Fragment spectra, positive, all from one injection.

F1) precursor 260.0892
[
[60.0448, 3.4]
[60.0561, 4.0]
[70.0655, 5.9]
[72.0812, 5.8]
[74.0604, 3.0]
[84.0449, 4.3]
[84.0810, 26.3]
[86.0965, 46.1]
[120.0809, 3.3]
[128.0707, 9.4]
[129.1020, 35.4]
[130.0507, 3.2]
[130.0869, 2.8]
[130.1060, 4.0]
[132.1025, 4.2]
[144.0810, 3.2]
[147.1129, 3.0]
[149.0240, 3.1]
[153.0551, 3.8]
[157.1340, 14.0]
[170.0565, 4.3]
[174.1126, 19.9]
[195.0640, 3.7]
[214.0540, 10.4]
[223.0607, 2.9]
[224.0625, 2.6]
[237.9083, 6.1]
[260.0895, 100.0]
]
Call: Ion C12H15NNaO4+, likely [M+Na]+ of C12H15NO4; structure open. This ion alone may not settle the call. Confidence 0.80. It comes off at 1.0 min.
Peaks: m/z 260.0895 precursor | m/z 153.0551 C8H9O3+ | m/z 149.0240 C8H5O3+ | m/z 144.0810 C10H10N+ | m/z 130.0869 C6H12NO2+ | m/z 130.0507 C5H8NO3+ | m/z 128.0707 C6H10NO2+ | m/z 120.0809 C8H10N+ | m/z 86.0965 C5H12N+ | m/z 84.0810 C5H10N+ | m/z 84.0449 C4H6NO+ | m/z 74.0604 C3H8NO+ | m/z 72.0812 C4H10N+ | m/z 70.0655 C4H8N+ | m/z 60.0448 C2H6NO+

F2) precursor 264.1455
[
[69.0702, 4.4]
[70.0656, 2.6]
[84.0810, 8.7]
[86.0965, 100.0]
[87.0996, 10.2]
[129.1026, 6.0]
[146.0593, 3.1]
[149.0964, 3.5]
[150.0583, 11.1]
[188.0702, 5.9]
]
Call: By mass alone: 129.1026 C6H13N2O+, 86.0965 C5H12N+, 84.0810 C5H10N+. Possible markers: 86.0965 (leucine or isoleucine immonium). Ranked ion formulas (unconfirmed): C12H18N5O2+ (70% of fragment height). It comes off at 0.9 min.

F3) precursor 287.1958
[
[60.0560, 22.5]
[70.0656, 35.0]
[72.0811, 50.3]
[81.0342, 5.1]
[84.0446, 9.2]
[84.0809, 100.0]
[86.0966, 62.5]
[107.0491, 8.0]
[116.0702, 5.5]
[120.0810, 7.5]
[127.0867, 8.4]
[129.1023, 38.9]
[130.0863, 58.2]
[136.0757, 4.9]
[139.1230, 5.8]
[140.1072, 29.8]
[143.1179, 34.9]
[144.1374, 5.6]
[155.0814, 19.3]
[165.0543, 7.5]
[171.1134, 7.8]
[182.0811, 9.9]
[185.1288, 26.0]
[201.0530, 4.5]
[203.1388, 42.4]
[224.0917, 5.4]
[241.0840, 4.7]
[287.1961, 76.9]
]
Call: Ion formula probably C14H27N2O4+. Confidence 0.55. It comes off at 0.9 min.
Peaks: m/z 287.1961 precursor | m/z 203.1388 C9H19N2O3+ | m/z 185.1288 C9H17N2O2+ | m/z 171.1134 C8H15N2O2+ | m/z 155.0814 C7H11N2O2+ | m/z 144.1374 C8H18NO+ | m/z 143.1179 C7H15N2O+ | m/z 140.1072 C8H14NO+ | m/z 139.1230 C8H15N2+ | m/z 136.0757 C8H10NO+ | m/z 130.0863 C6H12NO2+ | m/z 129.1023 C6H13N2O+ | m/z 127.0867 C6H11N2O+ | m/z 120.0810 C8H10N+ | m/z 116.0702 C5H10NO2+ | m/z 107.0491 C7H7O+ | m/z 86.0966 C5H12N+ | m/z 84.0809 C5H10N+ | m/z 84.0446 C4H6NO+ | m/z 81.0342 C5H5O+ | m/z 72.0811 C4H10N+ | m/z 70.0656 C4H8N+

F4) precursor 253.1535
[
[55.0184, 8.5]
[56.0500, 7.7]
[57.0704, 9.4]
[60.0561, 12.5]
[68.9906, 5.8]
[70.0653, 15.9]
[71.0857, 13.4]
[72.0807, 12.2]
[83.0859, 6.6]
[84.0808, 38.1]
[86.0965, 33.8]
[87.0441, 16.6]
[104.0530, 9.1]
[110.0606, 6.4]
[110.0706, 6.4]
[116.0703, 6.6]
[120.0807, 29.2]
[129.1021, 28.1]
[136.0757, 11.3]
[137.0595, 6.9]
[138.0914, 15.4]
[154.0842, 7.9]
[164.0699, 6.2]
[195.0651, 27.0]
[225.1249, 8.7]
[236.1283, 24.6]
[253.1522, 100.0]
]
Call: Losses from the precursor: NH3 to 236.1283. Ranked ion formulas (unconfirmed): C13H21N2O3+ (78% of fragment height). If right, neutral C13H20N2O3, [M+H]+. If C13H21N2O3+: assigned ions: 236.1283 C13H18NO3+, 164.0699 C9H10NO2+, 138.0914 C8H12NO+, 137.0595 C8H9O2+, 136.0757 C8H10NO+, 129.1021 C6H13N2O+, 120.0807 C8H10N+, 116.0703 C5H10NO2+, 110.0606 C6H8NO+, 87.0441 C4H7O2+, 86.0965 C5H12N+, 84.0808 C5H10N+, 83.0859 C6H11+, 72.0807 C4H10N+, 71.0857 C5H11+, 70.0653 C4H8N+, 57.0704 C4H9+, 56.0500 C3H6N+, 55.0184 C3H3O+. It comes off at 1.0 min.

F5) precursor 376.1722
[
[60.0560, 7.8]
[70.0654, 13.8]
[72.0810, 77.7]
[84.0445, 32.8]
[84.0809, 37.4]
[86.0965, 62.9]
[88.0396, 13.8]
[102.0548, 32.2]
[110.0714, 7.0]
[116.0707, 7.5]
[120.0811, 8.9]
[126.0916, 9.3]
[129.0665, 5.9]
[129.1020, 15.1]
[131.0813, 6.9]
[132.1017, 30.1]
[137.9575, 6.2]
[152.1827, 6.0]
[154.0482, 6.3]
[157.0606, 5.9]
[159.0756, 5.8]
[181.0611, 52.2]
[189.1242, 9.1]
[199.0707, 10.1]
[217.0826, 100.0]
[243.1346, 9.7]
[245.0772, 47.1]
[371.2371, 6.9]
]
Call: Ion C15H26N3O8+, likely [M+H]+ of C15H25N3O8; structure open. Confidence 0.90. It comes off at 0.9 min.
Peaks: m/z 245.0772 C9H13N2O6+ | m/z 243.1346 C11H19N2O4+ | m/z 217.0826 C8H13N2O5+ | m/z 199.0707 C8H11N2O4+ | m/z 189.1242 C8H17N2O3+ | m/z 181.0611 C8H9N2O3+ | m/z 159.0756 C6H11N2O3+ | m/z 157.0606 C6H9N2O3+ | m/z 132.1017 C6H14NO2+ | m/z 131.0813 C5H11N2O2+ | m/z 129.1020 C6H13N2O+ | m/z 129.0665 C5H9N2O2+ | m/z 126.0916 C7H12NO+ | m/z 120.0811 C8H10N+ | m/z 116.0707 C5H10NO2+ | m/z 110.0714 C5H8N3+ | m/z 102.0548 C4H8NO2+ | m/z 88.0396 C3H6NO2+ | m/z 86.0965 C5H12N+ | m/z 84.0809 C5H10N+ | m/z 84.0445 C4H6NO+ | m/z 72.0810 C4H10N+ | m/z 70.0654 C4H8N+

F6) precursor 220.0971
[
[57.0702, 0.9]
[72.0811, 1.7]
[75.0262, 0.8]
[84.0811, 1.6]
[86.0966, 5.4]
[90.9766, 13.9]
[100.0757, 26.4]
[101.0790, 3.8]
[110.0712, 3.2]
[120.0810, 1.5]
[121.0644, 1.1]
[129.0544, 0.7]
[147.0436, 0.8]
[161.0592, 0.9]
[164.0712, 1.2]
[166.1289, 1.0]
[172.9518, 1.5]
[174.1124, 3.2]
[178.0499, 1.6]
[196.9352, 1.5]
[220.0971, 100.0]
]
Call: Ion formula probably C12H14NO3+. It comes off at 1.0 min.

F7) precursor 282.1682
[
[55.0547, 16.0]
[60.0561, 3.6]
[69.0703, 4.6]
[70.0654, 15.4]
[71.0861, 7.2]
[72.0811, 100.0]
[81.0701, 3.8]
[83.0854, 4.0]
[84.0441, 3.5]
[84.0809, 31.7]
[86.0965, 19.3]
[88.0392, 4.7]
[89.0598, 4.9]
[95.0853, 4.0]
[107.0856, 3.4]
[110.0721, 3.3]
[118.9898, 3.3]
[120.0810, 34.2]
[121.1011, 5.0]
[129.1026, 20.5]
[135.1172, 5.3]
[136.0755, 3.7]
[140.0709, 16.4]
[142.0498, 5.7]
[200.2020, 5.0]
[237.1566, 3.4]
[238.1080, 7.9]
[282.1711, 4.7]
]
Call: By mass alone: 142.0498 C6H8NO3+, 129.1026 C6H13N2O+, 121.1011 C9H13+, 120.0810 C8H10N+, 86.0965 C5H12N+, 84.0809 C5H10N+, 72.0811 C4H10N+, 71.0861 C5H11+, 70.0654 C4H8N+, 55.0547 C4H7+. Possible markers: 120.0810 (phenylalanine immonium), 86.0965 (leucine or isoleucine immonium), 84.0809 (lysine or pipecolate immonium). It comes off at 1.0 min.

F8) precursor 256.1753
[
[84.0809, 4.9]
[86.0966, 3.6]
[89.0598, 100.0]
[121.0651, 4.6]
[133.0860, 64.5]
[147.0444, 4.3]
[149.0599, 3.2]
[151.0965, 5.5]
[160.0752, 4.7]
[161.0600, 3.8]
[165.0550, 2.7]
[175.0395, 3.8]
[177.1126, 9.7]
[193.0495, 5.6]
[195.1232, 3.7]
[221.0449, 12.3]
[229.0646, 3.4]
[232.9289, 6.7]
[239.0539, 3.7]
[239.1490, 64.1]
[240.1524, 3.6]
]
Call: [M+NH4]+ of C10H22O6, probably pentaethylene glycol, OCCOCCOCCOCCOCCO. Class: Organooxygen compounds. Confidence 0.89. It comes off at 0.9 min.
Ranked candidates for C10H22O6 [M+NH4]+: pentaethylene glycol, OCCOCCOCCOCCOCCO, p=0.89 | not listed, p=0.11
Peaks: m/z 239.1490 C10H23O6+ | m/z 177.1126 C8H17O4+ | m/z 151.0965 C6H15O4+ | m/z 133.0860 C6H13O3+ | m/z 121.0651 C8H9O+ | m/z 89.0598 C4H9O2+

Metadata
Source: Homo sapiens
Instrument: Q Exactive
Method: C18 RP UHPLC positive, Q Exactive
Treatment: stored in buffer
Material: stool
Title: Neurogerm Core buffer-stored samples.
Repository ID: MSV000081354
